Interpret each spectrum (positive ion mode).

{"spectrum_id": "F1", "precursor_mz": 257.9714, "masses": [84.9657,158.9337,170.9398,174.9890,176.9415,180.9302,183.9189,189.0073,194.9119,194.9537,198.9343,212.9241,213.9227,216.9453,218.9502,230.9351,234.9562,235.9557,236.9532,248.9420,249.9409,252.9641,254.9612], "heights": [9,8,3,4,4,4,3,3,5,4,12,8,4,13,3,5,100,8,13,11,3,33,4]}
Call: Reads as inorganic or metal-containing ion. (p = 0.80). Elutes at 0.1 min.

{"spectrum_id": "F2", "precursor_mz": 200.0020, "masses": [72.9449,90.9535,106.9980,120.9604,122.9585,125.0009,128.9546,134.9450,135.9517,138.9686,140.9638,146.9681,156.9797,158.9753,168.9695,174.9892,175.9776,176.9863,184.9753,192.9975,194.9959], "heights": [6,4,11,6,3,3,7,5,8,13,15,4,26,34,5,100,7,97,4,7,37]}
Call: Reads as inorganic or metal-containing ion. (p = 0.80). Elutes at 0.1 min.

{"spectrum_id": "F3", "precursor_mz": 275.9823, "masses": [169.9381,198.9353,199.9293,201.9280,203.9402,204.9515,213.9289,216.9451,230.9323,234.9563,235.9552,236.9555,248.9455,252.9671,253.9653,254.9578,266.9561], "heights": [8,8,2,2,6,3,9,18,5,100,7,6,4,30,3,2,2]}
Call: Reads as inorganic or metal-containing ion. (p = 0.80). Elutes at 0.2 min.

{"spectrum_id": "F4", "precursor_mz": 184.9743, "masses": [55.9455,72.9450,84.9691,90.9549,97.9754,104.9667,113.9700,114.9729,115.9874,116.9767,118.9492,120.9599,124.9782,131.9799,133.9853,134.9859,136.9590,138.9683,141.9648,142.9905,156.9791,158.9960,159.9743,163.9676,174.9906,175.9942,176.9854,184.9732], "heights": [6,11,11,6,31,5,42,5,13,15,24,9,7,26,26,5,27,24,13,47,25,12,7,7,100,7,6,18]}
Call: Reads as inorganic or metal-containing ion. (p = 0.80). Elutes at 0.2 min.

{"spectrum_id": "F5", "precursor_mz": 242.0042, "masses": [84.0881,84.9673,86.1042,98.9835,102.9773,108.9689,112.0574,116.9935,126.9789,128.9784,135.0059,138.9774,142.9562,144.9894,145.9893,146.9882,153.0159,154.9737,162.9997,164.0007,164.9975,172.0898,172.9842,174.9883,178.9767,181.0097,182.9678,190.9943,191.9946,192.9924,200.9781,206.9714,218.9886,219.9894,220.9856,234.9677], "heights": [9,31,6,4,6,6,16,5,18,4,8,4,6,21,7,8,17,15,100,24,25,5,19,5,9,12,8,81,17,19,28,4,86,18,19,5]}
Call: Reads as inorganic or metal-containing ion. (p = 0.80). Elutes at 0.4 min.

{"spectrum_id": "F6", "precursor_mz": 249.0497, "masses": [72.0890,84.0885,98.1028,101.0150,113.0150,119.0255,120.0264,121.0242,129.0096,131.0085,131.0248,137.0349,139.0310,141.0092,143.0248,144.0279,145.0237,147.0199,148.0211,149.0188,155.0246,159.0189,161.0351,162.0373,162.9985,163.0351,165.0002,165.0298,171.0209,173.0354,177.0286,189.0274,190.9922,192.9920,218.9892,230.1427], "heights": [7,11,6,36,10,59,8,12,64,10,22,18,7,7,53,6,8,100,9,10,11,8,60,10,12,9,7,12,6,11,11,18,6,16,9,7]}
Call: Likely calcium adduct ion: CaC11H14N2Cl+. (p = 0.58). Elutes at 0.4 min.

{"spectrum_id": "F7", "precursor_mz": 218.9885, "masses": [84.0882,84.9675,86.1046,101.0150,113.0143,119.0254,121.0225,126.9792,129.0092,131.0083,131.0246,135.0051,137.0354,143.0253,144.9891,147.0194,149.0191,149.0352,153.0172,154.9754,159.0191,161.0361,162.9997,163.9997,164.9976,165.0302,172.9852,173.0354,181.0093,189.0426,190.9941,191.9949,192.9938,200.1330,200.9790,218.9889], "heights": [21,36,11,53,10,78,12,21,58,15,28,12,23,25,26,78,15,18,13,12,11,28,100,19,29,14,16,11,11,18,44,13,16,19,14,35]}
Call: Losses from the precursor: H2O to 200.9790, CO to 190.9941, C2H2O3 to 144.9891. Formula: undetermined. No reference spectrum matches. Elutes at 0.4 min.

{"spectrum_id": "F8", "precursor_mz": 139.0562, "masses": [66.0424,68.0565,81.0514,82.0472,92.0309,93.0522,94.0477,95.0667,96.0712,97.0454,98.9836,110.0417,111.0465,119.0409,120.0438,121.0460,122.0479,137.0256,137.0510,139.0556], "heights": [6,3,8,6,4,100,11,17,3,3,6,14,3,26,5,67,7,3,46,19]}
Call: Losses from the precursor: H2O to 121.0460, CO2 to 95.0667. Formula: undetermined. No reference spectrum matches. Elutes at 0.4 min.

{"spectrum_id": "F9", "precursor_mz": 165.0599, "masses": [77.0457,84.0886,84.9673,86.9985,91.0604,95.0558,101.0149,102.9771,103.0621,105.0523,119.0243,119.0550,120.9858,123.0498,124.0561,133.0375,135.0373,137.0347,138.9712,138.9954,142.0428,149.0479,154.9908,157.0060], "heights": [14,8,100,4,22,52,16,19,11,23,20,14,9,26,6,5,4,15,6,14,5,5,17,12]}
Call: Reads as inorganic or metal-containing ion. A better scan would help confirm this. (p = 0.69). Elutes at 0.4 min.

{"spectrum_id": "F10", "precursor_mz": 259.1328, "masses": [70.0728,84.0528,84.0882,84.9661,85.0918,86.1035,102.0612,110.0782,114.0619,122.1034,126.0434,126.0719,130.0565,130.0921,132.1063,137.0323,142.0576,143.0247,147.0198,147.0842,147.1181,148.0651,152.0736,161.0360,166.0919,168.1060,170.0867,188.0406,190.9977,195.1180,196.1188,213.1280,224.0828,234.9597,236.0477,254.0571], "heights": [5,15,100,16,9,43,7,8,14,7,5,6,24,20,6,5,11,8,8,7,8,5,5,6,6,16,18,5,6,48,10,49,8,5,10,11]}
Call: Losses from the precursor: CH2O2 to 213.1280, CH2O2 + H2O to 195.1180. By mass alone: 147.1181 C11H15+. Formula: undetermined. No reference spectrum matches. Elutes at 0.5 min.

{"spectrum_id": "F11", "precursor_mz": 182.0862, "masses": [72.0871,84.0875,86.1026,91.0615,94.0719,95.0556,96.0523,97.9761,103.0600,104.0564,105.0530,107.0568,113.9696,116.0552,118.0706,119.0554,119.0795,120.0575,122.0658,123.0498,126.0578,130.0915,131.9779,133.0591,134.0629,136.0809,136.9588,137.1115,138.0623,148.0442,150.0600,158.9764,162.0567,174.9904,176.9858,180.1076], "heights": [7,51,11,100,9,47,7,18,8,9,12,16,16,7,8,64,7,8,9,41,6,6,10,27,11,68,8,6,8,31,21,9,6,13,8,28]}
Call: Losses from the precursor: CH4O to 150.0600, CH2O2 to 136.0809. Formula: undetermined. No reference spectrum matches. Elutes at 0.7 min.

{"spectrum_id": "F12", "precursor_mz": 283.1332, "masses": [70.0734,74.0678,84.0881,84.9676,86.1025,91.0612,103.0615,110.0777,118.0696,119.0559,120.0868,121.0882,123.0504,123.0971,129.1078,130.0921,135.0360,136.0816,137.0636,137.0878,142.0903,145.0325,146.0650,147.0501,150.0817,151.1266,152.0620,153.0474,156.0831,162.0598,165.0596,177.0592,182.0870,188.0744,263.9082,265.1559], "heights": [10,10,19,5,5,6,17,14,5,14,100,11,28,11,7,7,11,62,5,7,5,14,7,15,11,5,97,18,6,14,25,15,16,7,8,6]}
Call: Tentative composition C13H19N2O5+. Some main peaks are unassigned, so the spectrum may be mixed. Elutes at 0.8 min.

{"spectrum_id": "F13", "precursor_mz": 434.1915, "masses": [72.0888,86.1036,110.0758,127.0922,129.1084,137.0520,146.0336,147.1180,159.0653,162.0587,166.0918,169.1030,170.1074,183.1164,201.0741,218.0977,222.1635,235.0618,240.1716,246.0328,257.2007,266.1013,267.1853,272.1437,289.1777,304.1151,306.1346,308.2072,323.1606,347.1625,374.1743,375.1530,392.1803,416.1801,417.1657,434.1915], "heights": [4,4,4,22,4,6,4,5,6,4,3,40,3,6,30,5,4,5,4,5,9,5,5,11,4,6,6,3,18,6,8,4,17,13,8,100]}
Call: Likely formula C17H31N5O4S2 ([M+H]+, ion C17H32N5O4S2+). A better scan would help confirm this. (p = 0.76). Elutes at 0.8 min.
Annotated peaks: 434.1915 C17H32N5O4S2+ precursor; 417.1657 C17H29N4O4S2+ (loss of NH3); 416.1801 C17H30N5O3S2+ (loss of H2O); 392.1803 C15H30N5O3S2+ (loss of C2H2O); 375.1530 C15H27N4O3S2+ (loss of C2H5NO); 323.1606 C12H27N4O2S2+; 306.1346 C12H24N3O2S2+; 289.1777 C14H29N2S2+; 272.1437 C12H22N3O2S+; 266.1013 C9H20N3O2S2+; 240.1716 C12H22N3O2+; 201.0741 C13H13S+; 183.1164 C14H15+; 169.1030 C13H13+; 166.0918 C6H16NO2S+; 162.0587 C6H12NO2S+; 159.0653 C7H11O4+; 147.1180 C11H15+

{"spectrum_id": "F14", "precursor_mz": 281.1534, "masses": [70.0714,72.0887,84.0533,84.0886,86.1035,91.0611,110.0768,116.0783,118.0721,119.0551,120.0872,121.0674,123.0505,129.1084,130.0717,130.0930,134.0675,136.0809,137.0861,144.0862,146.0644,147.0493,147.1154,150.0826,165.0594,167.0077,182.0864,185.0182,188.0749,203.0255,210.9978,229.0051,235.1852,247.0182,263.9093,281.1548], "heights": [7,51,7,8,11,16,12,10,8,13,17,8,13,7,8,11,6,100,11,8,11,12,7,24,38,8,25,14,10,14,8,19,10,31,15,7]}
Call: Tentative composition C14H21N2O4+. Some main peaks are unassigned, so the spectrum may be mixed. Elutes at 1.2 min.

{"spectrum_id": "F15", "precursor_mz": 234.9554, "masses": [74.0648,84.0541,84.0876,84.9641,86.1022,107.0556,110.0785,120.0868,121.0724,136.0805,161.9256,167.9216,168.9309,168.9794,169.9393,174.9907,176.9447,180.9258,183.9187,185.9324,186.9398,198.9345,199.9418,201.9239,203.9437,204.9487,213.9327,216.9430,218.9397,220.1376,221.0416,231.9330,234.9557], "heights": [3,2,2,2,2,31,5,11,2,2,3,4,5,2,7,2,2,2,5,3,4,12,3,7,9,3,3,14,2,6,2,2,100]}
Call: Reads as inorganic or metal-containing ion. (p = 0.80). Elutes at 1.3 min.

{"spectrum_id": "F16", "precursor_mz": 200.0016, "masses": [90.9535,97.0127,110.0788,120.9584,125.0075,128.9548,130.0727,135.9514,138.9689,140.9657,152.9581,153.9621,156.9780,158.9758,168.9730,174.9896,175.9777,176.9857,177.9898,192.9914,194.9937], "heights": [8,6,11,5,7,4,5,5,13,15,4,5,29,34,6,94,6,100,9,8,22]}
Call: Reads as inorganic or metal-containing ion. (p = 0.80). Elutes at 1.4 min.

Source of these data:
Sample origin: Mus musculus
Mass spectrometer: impact
Preparation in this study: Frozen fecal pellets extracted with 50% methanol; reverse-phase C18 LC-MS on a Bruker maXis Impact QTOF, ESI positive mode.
Sample metadata: treatment: uninfected control; time: day 14 post-infection; method: LC-MS C18 positive ESI, maXis Impact; extract: 50% methanol; material: feces; infection phase: post; health: healthy; latitude and longitude as deposited: 32.84 N, 117.26 W
Tags: Chagas, fecal, Trypanosoma cruzi
